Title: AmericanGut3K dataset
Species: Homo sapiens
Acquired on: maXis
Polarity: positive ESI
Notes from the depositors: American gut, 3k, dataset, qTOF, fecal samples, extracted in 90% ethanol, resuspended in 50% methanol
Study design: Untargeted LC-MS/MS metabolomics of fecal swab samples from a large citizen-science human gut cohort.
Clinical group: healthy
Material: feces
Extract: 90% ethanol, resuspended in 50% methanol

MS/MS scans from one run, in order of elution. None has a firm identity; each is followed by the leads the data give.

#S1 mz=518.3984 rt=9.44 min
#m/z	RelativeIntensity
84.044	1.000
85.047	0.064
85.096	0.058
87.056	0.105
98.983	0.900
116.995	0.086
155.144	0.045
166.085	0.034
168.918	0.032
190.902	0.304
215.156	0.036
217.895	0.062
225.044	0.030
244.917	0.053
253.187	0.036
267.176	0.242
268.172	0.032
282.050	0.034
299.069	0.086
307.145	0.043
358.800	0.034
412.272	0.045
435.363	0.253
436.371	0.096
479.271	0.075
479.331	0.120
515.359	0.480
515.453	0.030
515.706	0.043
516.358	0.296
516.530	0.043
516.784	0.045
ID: Fragments with one fitting formula: 87.056 C3H7N2O+, 84.044 C4H6NO+.

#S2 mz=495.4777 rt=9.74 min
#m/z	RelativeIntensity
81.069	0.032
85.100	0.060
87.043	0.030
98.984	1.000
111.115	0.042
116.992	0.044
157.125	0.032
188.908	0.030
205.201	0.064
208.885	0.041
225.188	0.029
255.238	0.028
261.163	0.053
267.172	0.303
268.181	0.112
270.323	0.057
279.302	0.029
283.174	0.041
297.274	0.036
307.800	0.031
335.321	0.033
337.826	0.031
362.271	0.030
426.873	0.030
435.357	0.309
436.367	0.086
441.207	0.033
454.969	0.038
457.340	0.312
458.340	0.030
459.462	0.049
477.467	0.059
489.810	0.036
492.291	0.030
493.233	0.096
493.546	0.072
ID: Ion formula probably C32H63O3+. A better scan would help confirm this.

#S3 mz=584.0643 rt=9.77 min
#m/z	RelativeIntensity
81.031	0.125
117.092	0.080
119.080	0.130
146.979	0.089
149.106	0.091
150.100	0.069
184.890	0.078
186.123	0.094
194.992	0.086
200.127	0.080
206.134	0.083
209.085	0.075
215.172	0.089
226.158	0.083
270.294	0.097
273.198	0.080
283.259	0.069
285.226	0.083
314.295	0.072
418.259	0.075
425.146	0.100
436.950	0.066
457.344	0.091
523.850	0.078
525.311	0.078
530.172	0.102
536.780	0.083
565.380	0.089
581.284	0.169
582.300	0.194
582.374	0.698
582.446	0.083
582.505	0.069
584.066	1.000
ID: Fragments with one fitting formula: 149.106 C9H13N2+, 119.080 C4H11N2O2+.
